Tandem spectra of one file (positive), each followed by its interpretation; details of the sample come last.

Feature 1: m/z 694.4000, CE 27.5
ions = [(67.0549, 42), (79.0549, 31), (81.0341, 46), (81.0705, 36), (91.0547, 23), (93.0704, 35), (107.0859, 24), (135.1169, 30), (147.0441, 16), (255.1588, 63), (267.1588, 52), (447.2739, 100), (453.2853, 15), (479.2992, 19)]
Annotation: Likely formula C33H56O14 ([M+NH4]+, ion C33H60NO14+).
Peak formulas, by exact mass: 453.2853: C25H41O7+ | 267.1588: C15H23O4+ | 255.1588: C14H23O4+ | 147.0441: C9H7O2+ | 135.1169: C10H15+ | 107.0859: C8H11+ | 93.0704: C7H9+ | 91.0547: C7H7+ | 81.0705: C6H9+ | 81.0341: C5H5O+ | 79.0549: C6H7+ | 67.0549: C5H7+

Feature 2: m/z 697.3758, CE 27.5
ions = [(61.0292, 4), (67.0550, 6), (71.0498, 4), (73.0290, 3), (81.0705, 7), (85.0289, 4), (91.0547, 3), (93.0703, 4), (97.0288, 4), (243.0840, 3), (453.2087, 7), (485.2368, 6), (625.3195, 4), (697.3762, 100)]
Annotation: Ion formula probably C34H58NaO13+.
Peak formulas, by exact mass: 697.3762: C34H58NaO13+ precursor | 625.3195: C30H50NaO12+ (C4H8O lost) | 485.2368: C22H38NaO10+ | 453.2087: C21H34NaO9+ | 243.0840: C9H16NaO6+ | 97.0288: C5H5O2+ | 93.0703: C7H9+ | 91.0547: C7H7+ | 85.0289: C4H5O2+ | 81.0705: C6H9+ | 73.0290: C3H5O2+ | 71.0498: C4H7O+ | 67.0550: C5H7+ | 61.0292: C2H5O2+

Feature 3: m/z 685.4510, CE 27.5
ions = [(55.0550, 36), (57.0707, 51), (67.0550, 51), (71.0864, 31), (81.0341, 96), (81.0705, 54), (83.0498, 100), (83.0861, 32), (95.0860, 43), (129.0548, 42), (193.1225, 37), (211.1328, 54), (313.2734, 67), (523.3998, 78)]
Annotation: Ion formula probably C37H65O11+.
Peak formulas, by exact mass: 523.3998: C31H55O6+ | 313.2734: C19H37O3+ | 211.1328: C12H19O3+ | 193.1225: C12H17O2+ | 129.0548: C6H9O3+ | 95.0860: C7H11+ | 83.0861: C6H11+ | 83.0498: C5H7O+ | 81.0705: C6H9+ | 81.0341: C5H5O+ | 71.0864: C5H11+ | 67.0550: C5H7+ | 57.0707: C4H9+ | 55.0550: C4H7+

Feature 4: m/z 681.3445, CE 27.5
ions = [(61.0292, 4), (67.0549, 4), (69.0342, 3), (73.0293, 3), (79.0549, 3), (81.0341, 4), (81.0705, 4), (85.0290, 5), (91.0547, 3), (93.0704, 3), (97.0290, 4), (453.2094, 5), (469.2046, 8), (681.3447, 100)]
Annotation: Small ions: 93.0704 C7H9+, 91.0547 C7H7+. Possible markers: 91.0547 (benzyl or tropylium).

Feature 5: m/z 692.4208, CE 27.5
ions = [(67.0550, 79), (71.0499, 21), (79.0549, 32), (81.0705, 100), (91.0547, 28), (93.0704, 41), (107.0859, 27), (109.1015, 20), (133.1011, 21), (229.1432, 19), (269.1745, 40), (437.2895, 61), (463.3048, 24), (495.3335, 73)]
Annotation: Ion formula probably C34H62NO13+.
Peak formulas, by exact mass: 495.3335: C31H45NO4+• | 437.2895: C25H41O6+ | 269.1745: C15H25O4+ | 229.1432: C12H21O4+ | 133.1011: C10H13+ | 109.1015: C8H13+ | 107.0859: C8H11+ | 93.0704: C7H9+ | 91.0547: C7H7+ | 81.0705: C6H9+ | 79.0549: C6H7+ | 71.0499: C4H7O+ | 67.0550: C5H7+

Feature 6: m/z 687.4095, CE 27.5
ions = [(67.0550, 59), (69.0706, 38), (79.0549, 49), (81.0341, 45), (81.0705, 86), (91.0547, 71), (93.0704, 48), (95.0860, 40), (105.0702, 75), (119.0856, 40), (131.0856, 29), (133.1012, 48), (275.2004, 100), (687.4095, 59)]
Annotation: Small ions: 133.1012 C10H13+, 131.0856 C10H11+, 119.0856 C9H11+, 105.0702 C8H9+, 95.0860 C7H11+, 93.0704 C7H9+, 91.0547 C7H7+. Possible markers: 91.0547 (benzyl or tropylium).

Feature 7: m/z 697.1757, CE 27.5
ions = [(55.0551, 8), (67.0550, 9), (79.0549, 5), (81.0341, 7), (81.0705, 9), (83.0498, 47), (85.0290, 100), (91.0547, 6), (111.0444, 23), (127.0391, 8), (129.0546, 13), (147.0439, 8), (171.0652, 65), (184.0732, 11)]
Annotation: Ion formula probably C34H33O16+.
Peak formulas, by exact mass: 184.0732: C9H12O4+• | 171.0652: C8H11O4+ | 147.0439: C9H7O2+ | 129.0546: C6H9O3+ | 127.0391: C6H7O3+ | 111.0444: C6H7O2+ | 91.0547: C7H7+ | 85.0290: C4H5O2+ | 83.0498: C5H7O+ | 81.0705: C6H9+ | 81.0341: C5H5O+ | 79.0549: C6H7+ | 67.0550: C5H7+ | 55.0551: C4H7+

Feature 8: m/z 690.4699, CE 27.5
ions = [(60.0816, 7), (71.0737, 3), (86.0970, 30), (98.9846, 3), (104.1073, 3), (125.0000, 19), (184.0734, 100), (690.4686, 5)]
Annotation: Candidate ion formulas, none certain: C36H69NO9P+ 0.62. Top candidate: [M+H]+ of C36H68NO9P. If C36H69NO9P+: fragment formulas: 184.0734 C5H15NO4P+, 125.0000 C2H6O4P+, 86.0970 C5H12N+, 60.0816 C3H10N+.

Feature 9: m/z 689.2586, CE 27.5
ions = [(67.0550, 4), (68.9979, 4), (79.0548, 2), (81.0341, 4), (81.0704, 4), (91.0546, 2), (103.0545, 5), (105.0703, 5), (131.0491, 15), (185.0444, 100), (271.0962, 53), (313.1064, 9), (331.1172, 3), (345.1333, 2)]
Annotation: Candidate ion formulas, none certain: C38H41O12+ 0.73. Top candidate: [M+H]+ of C38H40O12. If C38H41O12+: main product ions: 313.1064 C18H17O5+, 271.0962 C16H15O4+, 185.0444 C8H9O5+, 131.0491 C9H7O+, 105.0703 C8H9+, 103.0545 C8H7+, 81.0704 C6H9+, 68.9979 C3HO2+, 67.0550 C5H7+.

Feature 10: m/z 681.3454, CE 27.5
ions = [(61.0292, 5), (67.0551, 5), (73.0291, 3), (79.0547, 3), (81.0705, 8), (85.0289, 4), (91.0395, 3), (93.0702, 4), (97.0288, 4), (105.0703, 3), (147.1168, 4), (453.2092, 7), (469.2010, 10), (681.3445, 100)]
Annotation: Likely formula C33H54O13 ([M+Na]+, ion C33H54NaO13+).
Peak formulas, by exact mass: 681.3445: C33H54NaO13+ precursor | 453.2092: C21H34NaO9+ | 147.1168: C11H15+ | 105.0703: C8H9+ | 97.0288: C5H5O2+ | 93.0702: C7H9+ | 91.0395: C3H7O3+ | 85.0289: C4H5O2+ | 81.0705: C6H9+ | 79.0547: C6H7+ | 73.0291: C3H5O2+ | 67.0551: C5H7+ | 61.0292: C2H5O2+

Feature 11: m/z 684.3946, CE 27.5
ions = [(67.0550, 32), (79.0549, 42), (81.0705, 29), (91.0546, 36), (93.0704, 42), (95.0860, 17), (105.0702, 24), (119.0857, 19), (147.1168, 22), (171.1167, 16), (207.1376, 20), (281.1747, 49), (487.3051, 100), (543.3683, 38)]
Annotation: Likely formula C35H54O12 ([M+NH4]+, ion C35H58NO12+).
Peak formulas, by exact mass: 543.3683: C33H51O6+ | 487.3051: C29H43O6+ | 281.1747: C16H25O4+ | 207.1376: C13H19O2+ | 171.1167: C13H15+ | 147.1168: C11H15+ | 119.0857: C9H11+ | 105.0702: C8H9+ | 95.0860: C7H11+ | 93.0704: C7H9+ | 91.0546: C7H7+ | 81.0705: C6H9+ | 79.0549: C6H7+ | 67.0550: C5H7+

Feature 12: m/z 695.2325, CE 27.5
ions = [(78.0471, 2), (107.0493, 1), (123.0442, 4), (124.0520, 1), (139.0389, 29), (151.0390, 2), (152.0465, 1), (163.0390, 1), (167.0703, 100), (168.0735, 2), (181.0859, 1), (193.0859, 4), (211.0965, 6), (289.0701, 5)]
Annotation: Candidate ion formulas, none certain: C36H39O14+ 0.81. Top candidate: [M+H]+ of C36H38O14. If C36H39O14+: fragment formulas: 289.0701 C15H13O6+, 211.0965 C11H15O4+, 167.0703 C9H11O3+, 139.0389 C7H7O3+, 123.0442 C7H7O2+.

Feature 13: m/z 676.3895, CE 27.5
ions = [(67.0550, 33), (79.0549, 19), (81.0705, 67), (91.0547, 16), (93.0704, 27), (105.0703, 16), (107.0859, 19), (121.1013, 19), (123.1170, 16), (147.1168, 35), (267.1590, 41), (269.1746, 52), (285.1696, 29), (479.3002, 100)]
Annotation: Likely formula C33H54O13 ([M+NH4]+, ion C33H58NO13+).
Peak formulas, by exact mass: 479.3002: C27H43O7+ | 285.1696: C15H25O5+ | 269.1746: C15H25O4+ | 267.1590: C15H23O4+ | 147.1168: C11H15+ | 123.1170: C9H15+ | 121.1013: C9H13+ | 107.0859: C8H11+ | 105.0703: C8H9+ | 93.0704: C7H9+ | 91.0547: C7H7+ | 81.0705: C6H9+ | 79.0549: C6H7+ | 67.0550: C5H7+

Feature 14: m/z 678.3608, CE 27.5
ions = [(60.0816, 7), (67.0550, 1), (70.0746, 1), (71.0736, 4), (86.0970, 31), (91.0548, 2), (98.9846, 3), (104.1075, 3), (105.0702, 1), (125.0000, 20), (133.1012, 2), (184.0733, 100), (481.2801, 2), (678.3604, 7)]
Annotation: Ion formula probably C32H57NO12P+.
Peak formulas, by exact mass: 678.3604: C32H57NO12P+ precursor | 184.0733: C5H15NO4P+ | 125.0000: C2H6O4P+ | 86.0970: C5H12N+ | 60.0816: C3H10N+

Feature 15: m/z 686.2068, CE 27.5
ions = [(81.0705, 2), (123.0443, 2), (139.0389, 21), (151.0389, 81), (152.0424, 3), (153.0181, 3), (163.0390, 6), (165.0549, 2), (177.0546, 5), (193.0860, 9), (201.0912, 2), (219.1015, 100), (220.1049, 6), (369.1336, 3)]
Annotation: Small ions: 139.0389 C7H7O3+. Candidate ion formulas, none certain: C33H36NO15+ 0.44.

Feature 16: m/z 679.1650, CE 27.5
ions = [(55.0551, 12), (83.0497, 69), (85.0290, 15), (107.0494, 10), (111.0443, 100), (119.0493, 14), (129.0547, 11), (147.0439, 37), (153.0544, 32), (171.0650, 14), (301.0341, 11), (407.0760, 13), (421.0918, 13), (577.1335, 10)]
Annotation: Small ions: 171.0650 C8H11O4+, 153.0544 C8H9O3+, 129.0547 C6H9O3+, 111.0443 C6H7O2+, 107.0494 C7H7O+.

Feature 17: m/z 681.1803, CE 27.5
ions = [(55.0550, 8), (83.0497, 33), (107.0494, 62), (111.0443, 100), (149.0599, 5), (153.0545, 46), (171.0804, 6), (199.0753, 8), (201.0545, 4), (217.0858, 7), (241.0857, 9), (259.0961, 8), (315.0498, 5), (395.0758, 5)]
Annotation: Candidate ion formulas, none certain: C34H33O15+ 0.67. Top candidate: [M+H]+ of C34H32O15. If C34H33O15+: peaks explained: 395.0758 C21H15O8+, 315.0498 C16H11O7+, 259.0961 C15H15O4+, 241.0857 C15H13O3+, 217.0858 C13H13O3+, 201.0545 C12H9O3+, 199.0753 C13H11O2+, 171.0804 C12H11O+, 153.0545 C8H9O3+, 149.0599 C9H9O2+, 111.0443 C6H7O2+, 107.0494 C7H7O+, 83.0497 C5H7O+, 55.0550 C4H7+.

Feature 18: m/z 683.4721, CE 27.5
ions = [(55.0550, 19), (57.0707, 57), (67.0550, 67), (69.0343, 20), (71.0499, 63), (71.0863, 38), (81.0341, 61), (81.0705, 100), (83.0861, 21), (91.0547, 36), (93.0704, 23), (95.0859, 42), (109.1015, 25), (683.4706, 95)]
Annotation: Small ions: 109.1015 C8H13+, 95.0859 C7H11+, 91.0547 C7H7+. Possible markers: 91.0547 (benzyl or tropylium).

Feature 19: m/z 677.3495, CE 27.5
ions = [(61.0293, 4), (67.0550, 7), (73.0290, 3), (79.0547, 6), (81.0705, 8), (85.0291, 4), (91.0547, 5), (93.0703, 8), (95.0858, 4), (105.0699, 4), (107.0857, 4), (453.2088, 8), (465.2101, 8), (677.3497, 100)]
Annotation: Ion formula probably C34H54NaO12+.
Peak formulas, by exact mass: 677.3497: C34H54NaO12+ precursor | 465.2101: C22H34NaO9+ | 453.2088: C21H34NaO9+ | 107.0857: C8H11+ | 105.0699: C8H9+ | 95.0858: C7H11+ | 93.0703: C7H9+ | 91.0547: C7H7+ | 85.0291: C4H5O2+ | 81.0705: C6H9+ | 79.0547: C6H7+ | 73.0290: C3H5O2+ | 67.0550: C5H7+ | 61.0293: C2H5O2+

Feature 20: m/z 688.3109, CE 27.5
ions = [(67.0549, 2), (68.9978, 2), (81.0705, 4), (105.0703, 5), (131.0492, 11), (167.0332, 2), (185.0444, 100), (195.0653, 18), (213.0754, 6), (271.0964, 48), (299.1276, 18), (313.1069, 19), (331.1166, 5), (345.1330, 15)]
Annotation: Candidate ion formulas, none certain: C39H46NO10+ 0.51. Top candidate: [M+H]+ of C39H45NO10. If C39H46NO10+: fragments: 345.1330 C19H21O6+, 313.1069 C18H17O5+, 299.1276 C18H19O4+, 271.0964 C16H15O4+, 213.0754 C10H13O5+, 195.0653 C10H11O4+, 185.0444 C8H9O5+, 131.0492 C9H7O+, 105.0703 C8H9+, 81.0705 C6H9+.

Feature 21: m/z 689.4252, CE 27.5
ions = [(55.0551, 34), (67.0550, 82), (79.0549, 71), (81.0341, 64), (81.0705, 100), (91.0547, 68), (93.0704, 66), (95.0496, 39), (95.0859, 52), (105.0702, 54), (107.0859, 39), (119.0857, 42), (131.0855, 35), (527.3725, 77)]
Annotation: Losses from the precursor: C6H10O5 to 527.3725. Small ions: 131.0855 C10H11+, 119.0857 C9H11+, 107.0859 C8H11+, 105.0702 C8H9+, 95.0859 C7H11+, 95.0496 C6H7O+, 93.0704 C7H9+, 91.0547 C7H7+. Possible markers: 91.0547 (benzyl or tropylium).

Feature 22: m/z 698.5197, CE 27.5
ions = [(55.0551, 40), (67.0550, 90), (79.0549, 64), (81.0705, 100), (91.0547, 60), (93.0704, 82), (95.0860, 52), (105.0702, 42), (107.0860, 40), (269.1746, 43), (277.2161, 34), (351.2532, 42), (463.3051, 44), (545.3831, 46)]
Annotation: Small ions: 107.0860 C8H11+, 105.0702 C8H9+, 95.0860 C7H11+, 93.0704 C7H9+, 91.0547 C7H7+. Possible markers: 91.0547 (benzyl or tropylium).

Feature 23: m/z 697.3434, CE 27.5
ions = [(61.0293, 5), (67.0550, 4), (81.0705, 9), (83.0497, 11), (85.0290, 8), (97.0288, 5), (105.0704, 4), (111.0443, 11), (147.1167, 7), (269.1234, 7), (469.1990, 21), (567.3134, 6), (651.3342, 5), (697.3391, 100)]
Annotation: Small ions: 147.1167 C11H15+, 111.0443 C6H7O2+, 105.0704 C8H9+, 97.0288 C5H5O2+.

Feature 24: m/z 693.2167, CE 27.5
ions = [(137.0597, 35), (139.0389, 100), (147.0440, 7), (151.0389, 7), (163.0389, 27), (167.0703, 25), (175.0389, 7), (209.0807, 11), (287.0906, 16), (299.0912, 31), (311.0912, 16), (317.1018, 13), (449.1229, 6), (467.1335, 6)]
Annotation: Candidate ion formulas, none certain: C36H37O14+ 0.68. Top candidate: [M+H]+ of C36H36O14. If C36H37O14+: assigned ions: 467.1335 C25H23O9+, 449.1229 C25H21O8+, 317.1018 C17H17O6+, 311.0912 C18H15O5+, 299.0912 C17H15O5+, 287.0906 C16H15O5+, 209.0807 C11H13O4+, 175.0389 C10H7O3+, 167.0703 C9H11O3+, 163.0389 C9H7O3+, 151.0389 C8H7O3+, 147.0440 C9H7O2+, 139.0389 C7H7O3+, 137.0597 C8H9O2+.

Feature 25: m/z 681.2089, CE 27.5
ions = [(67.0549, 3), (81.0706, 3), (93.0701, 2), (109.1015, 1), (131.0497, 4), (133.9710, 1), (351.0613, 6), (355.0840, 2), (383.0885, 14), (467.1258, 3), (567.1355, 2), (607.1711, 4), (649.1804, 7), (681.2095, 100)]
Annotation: Small ions: 109.1015 C8H13+, 93.0701 C7H9+.

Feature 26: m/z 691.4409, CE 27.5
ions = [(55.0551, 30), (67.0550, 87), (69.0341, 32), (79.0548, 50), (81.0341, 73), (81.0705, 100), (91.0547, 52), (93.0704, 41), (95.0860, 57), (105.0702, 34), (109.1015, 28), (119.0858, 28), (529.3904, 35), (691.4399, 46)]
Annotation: Ion formula probably C39H63O10+.
Peak formulas, by exact mass: 691.4399: C39H63O10+ precursor | 529.3904: C33H53O5+ | 119.0858: C9H11+ | 109.1015: C8H13+ | 105.0702: C8H9+ | 95.0860: C7H11+ | 93.0704: C7H9+ | 91.0547: C7H7+ | 81.0705: C6H9+ | 81.0341: C5H5O+ | 79.0548: C6H7+ | 69.0341: C4H5O+ | 67.0550: C5H7+ | 55.0551: C4H7+

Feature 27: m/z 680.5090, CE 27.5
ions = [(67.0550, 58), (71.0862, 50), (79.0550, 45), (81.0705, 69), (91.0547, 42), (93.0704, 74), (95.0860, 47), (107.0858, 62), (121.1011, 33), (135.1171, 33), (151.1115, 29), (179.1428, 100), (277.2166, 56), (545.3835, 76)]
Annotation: Ion formula probably C39H70NO8+.
Peak formulas, by exact mass: 277.2166: C18H29O2+ | 179.1428: C12H19O+ | 151.1115: C10H15O+ | 135.1171: C10H15+ | 121.1011: C9H13+ | 107.0858: C8H11+ | 95.0860: C7H11+ | 93.0704: C7H9+ | 91.0547: C7H7+ | 81.0705: C6H9+ | 79.0550: C6H7+ | 71.0862: C5H11+ | 67.0550: C5H7+

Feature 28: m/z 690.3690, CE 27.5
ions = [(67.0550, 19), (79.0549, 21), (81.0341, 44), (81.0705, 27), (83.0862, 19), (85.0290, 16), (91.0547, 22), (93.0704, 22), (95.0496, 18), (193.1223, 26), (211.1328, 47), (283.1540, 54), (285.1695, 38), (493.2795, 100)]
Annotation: Tentatively the lipid MGDG 24:5;O4 (C33H52O14, [M+NH4]+).
Peak formulas, by exact mass: 493.2795: C27H41O8+ | 285.1695: C15H25O5+ | 283.1540: C15H23O5+ | 211.1328: C12H19O3+ | 193.1223: C12H17O2+ | 95.0496: C6H7O+ | 93.0704: C7H9+ | 91.0547: C7H7+ | 85.0290: C4H5O2+ | 83.0862: C6H11+ | 81.0705: C6H9+ | 81.0341: C5H5O+ | 79.0549: C6H7+ | 67.0550: C5H7+

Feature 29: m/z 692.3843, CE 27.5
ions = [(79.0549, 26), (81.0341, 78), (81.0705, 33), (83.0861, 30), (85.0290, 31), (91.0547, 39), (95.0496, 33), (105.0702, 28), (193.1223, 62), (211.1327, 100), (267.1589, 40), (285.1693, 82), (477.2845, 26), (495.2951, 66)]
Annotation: Tentatively the lipid MGDG 24:4;O4 (C33H54O14, [M+NH4]+).
Peak formulas, by exact mass: 495.2951: C27H43O8+ | 285.1693: C15H25O5+ | 267.1589: C15H23O4+ | 211.1327: C12H19O3+ | 193.1223: C12H17O2+ | 105.0702: C8H9+ | 95.0496: C6H7O+ | 91.0547: C7H7+ | 85.0290: C4H5O2+ | 83.0861: C6H11+ | 81.0705: C6H9+ | 81.0341: C5H5O+ | 79.0549: C6H7+

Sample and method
Species named by the depositors: Morella rubra
Acquired on: Q Exactive
Project: Reference metabolome of Morella rubra, several tissues, redundant spectra removed
